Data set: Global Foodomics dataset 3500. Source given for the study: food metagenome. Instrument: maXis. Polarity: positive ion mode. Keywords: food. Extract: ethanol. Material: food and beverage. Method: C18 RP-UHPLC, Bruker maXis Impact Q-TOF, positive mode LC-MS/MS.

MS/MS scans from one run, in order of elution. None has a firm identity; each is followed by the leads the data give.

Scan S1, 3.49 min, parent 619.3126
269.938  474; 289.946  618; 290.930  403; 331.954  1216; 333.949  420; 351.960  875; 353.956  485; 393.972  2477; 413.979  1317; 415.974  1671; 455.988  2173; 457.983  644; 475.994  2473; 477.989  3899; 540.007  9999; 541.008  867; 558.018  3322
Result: Tentative composition C27H44N6NaO9+. This ion alone may not settle the call. Some main peaks are unassigned, so the spectrum may be mixed.

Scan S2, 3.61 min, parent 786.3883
84.082  2043 C5H10N+; 120.082  1505 C8H10N+; 129.103  9999; 131.084  1387; 141.103  1800; 159.076  4265; 169.098  1327; 169.136  1157; 177.089  3061; 186.124  2805; 191.071  1189 C11H11O3+; 197.127  1222; 216.097  1313; 226.117  1781; 311.172  959 C13H27O8+; 317.147  2398 C11H25O10+; 335.155  1629; 337.154  1688 C14H25O9+; 354.210  1163 C22H28NO3+; 355.161  2135 C14H27O10+; 426.233  1616 C25H32NO5+; 436.222  1570 C19H34NO10+; 454.228  3371; 455.229  1741 C23H35O9+; 643.347  1019; 670.305  5478; 671.308  2247; 786.390  939 precursor
Result: Tentative composition C38H60NO16+. This ion alone may not settle the call.

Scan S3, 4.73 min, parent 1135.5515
141.020  5903 C6H5O4+; 145.050  1143 C6H9O4+; 159.030  5546 C6H7O5+; 163.061  1449 C6H11O5+; 177.041  4965 C6H9O6+; 177.166  515 C13H21+; 178.042  567; 189.164  702 C14H21+; 193.158  500; 203.179  1010 C15H23+; 217.196  969 C16H25+; 219.051  946 C8H11O7+; 261.061  769 C10H13O8+; 317.052  1510 C12H13O10+; 321.082  803 C12H17O10+; 335.066  1225 C12H15O11+; 339.090  557 C19H15O6+; 353.073  2890 C12H17O12+; 354.078  1099; 365.324  515 C27H41+; 405.353  1848 C30H45+; 406.354  631; 423.362  9999; 424.367  2751; 425.367  500; 441.372  2580; 442.376  1012; 599.396  791
Result: C54H87O25+; most likely C54H86O25 as [M+H]+. No structure assigned. Class: Prenol lipids.

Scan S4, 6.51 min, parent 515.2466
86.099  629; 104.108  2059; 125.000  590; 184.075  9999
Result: Small ions: 104.108 C5H14NO+, 86.099 C5H12N+. Possible markers: 104.108 (choline). No formula scored well. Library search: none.

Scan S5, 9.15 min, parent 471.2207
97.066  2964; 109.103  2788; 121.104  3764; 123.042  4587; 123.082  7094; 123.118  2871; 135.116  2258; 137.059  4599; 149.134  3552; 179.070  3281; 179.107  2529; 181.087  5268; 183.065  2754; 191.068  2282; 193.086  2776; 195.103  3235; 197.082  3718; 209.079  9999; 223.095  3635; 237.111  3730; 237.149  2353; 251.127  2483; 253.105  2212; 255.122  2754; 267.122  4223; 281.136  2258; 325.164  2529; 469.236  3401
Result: Losses from the precursor: C6H10O4 to 325.164. Small ions: 149.134 C11H17+, 121.104 C9H13+, 109.103 C8H13+. Candidate ion formulas, none certain: C21H36NaO10+ 0.10. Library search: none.

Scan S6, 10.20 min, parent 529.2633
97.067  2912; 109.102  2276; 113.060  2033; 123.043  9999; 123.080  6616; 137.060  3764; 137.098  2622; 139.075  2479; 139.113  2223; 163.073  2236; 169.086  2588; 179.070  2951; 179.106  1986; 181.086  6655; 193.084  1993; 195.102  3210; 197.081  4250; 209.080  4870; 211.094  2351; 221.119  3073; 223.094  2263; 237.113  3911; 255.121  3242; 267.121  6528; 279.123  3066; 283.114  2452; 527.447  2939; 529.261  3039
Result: Small ions: 109.102 C8H13+. No formula scored well. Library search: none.

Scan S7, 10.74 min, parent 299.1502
85.030  2411 C4H5O2+; 95.084  1802; 97.067  3554 C6H9O+; 107.087  3466 C8H11+; 109.066  4384 C7H9O+; 109.102  3630 C8H13+; 111.045  5117 C6H7O2+; 112.052  2206; 113.062  2157 C6H9O2+; 119.087  2397 C9H11+; 121.102  4560 C9H13+; 123.082  9999; 125.061  3471 C7H9O2+; 131.085  1383; 133.103  2096 C10H13+; 135.081  1774 C9H11O+; 135.119  1493 C10H15+; 137.098  3706; 139.114  2322 C9H15O+; 141.091  1383 C8H13O2+; 149.131  1445; 151.077  3418 C9H11O2+; 151.113  1863 C10H15O+; 159.116  1322; 163.112  1377 C11H15O+; 169.085  1610; 179.109  1712; 193.123  1952 C12H17O2+
Result: Tentative composition C15H23O6+.

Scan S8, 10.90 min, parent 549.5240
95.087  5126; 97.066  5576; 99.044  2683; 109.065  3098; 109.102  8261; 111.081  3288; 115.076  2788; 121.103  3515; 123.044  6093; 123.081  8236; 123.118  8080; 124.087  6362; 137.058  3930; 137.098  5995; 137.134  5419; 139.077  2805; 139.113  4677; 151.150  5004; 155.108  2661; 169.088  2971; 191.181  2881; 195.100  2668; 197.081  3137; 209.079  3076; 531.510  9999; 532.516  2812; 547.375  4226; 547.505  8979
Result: Small ions: 151.150 C11H19+, 123.118 C9H15+, 121.103 C9H13+, 95.087 C7H11+. No formula scored well. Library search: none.

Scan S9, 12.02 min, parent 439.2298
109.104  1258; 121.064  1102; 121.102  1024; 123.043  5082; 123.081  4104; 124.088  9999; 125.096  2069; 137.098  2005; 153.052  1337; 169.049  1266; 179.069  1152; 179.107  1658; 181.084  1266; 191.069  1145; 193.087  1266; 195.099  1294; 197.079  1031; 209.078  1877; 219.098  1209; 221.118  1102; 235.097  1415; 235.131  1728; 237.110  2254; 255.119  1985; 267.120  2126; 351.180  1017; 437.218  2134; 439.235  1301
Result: Small ions: 109.104 C8H13+. No formula scored well. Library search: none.

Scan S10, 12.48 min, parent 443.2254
121.064  1557 C6H10NaO+; 123.042  9999; 123.082  1763; 124.088  1769; 137.059  3999; 163.076  2639; 177.090  2330 C9H14NaO2+; 179.068  3603; 179.106  1743; 181.085  6020 C8H14NaO3+; 183.064  4238; 193.085  1887 C9H14NaO3+; 193.122  1511; 195.104  1565; 197.079  4870; 209.079  4804; 223.096  3603 C10H16NaO4+; 235.132  2553 C12H20NaO3+; 237.112  4599; 237.146  3208; 251.128  2863 C12H20NaO4+; 255.121  7548; 267.122  2046; 279.123  1511 C13H20NaO5+; 295.152  2666 C14H24NaO5+; 311.150  2290 C14H24NaO6+; 313.162  1763; 443.224  3669
Result: Tentative composition C20H36NaO9+. This ion alone may not settle the call.

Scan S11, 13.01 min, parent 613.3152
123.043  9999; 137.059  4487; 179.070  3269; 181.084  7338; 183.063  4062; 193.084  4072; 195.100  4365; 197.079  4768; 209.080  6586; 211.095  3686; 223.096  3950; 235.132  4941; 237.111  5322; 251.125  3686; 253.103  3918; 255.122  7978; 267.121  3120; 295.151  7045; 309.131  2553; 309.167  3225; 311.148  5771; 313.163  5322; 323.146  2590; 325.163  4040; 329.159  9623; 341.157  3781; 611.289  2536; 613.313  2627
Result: Candidate ion formulas, none certain: C36H46NaO7+ 0.08. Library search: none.

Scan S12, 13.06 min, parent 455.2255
121.063  2854 C6H10NaO+; 123.043  9115; 137.059  5707; 165.053  5405 C7H10NaO3+; 165.089  2507 C8H14NaO2+; 177.090  3225 C9H14NaO2+; 181.084  7353 C8H14NaO3+; 183.064  3405; 193.084  5600 C9H14NaO3+; 195.099  3667; 197.080  4877; 207.102  2544; 209.079  9999; 211.096  2391; 223.095  6567 C10H16NaO4+; 237.111  4189; 251.127  3847 C12H20NaO4+; 253.103  2384; 253.142  2384 C12H22NaO4+; 255.121  4609; 265.146  2442; 267.121  7260; 295.152  3291 C14H24NaO5+; 323.148  3071 C15H24NaO6+; 325.163  4716 C15H26NaO6+; 453.212  3759; 453.244  2956; 455.222  4108
Result: Tentative composition C21H36NaO9+. A better scan would help confirm this.
